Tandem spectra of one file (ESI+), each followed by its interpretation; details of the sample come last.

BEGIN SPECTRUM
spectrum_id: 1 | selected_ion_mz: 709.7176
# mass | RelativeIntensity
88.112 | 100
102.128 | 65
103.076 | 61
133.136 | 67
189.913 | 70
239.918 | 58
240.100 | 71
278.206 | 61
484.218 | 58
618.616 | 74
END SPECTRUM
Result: Tentative composition C45H93N2O3+. A better scan would help confirm this. Some main peaks are unassigned, so the spectrum may be mixed. Retention time: 546 s. CE 21.

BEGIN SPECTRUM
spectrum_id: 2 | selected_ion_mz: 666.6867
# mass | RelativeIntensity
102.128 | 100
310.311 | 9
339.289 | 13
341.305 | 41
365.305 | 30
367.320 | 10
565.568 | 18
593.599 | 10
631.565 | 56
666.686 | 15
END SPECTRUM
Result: No confident match or formula. The spectrum may be mixed. Retention time: 547 s. CE 21.

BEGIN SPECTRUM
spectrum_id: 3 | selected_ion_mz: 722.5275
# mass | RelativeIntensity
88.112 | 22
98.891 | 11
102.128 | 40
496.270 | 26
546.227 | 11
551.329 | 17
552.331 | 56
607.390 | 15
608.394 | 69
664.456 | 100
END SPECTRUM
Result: Unassigned. Retention time: 547 s. CE 21.

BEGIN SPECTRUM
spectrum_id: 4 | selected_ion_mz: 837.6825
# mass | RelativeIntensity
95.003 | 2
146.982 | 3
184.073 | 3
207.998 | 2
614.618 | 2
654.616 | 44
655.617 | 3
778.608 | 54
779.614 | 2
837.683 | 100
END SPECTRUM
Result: Likely the lipid SM 42:1;O2 (C47H95N2O6P, [M+Na]+). (p = 0.79). Retention time: 547 s. CE 21.
Peak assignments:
146.982 C2H5NaO4P+
654.616 C42H81NNaO2+ (loss of C5H14NO4P)
778.608 C44H86NNaO6P+ (loss of C3H9N)
837.683 precursor

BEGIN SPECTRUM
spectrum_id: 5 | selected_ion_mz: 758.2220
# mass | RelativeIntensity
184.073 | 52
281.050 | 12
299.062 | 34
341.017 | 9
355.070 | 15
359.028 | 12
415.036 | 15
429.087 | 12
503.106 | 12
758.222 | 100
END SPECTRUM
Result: Unknown. Retention time: 548 s. CE 21.

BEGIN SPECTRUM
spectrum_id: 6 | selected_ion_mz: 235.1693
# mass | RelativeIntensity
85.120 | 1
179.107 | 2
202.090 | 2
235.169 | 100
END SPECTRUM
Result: Tentative composition C15H23O2+. Retention time: 548 s. CE 21.

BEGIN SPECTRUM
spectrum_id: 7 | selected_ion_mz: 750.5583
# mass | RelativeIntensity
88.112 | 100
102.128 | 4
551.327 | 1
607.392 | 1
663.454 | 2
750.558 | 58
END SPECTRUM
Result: Formula candidates: C47H77NO4P+ 0.42. Retention time: 549 s. CE 21.

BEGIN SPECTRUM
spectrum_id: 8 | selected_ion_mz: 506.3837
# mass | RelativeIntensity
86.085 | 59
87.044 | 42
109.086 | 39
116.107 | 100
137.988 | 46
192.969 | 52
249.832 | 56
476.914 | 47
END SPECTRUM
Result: Tentative composition C30H52NO5+. Some main peaks are unassigned, so the spectrum may be mixed. Retention time: 549 s. CE 21.

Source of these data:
Organism: Homo sapiens; human cytomegalovirus
Mass spectrometer: Thermo Orbitrap Exploris 240
Strain: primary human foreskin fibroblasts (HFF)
Material: cultured primary fibroblast cells
Time: 72 hours post infection
Treatment: HCMV infection with vehicle (water)
Method: positive mode, reversed phase C18
This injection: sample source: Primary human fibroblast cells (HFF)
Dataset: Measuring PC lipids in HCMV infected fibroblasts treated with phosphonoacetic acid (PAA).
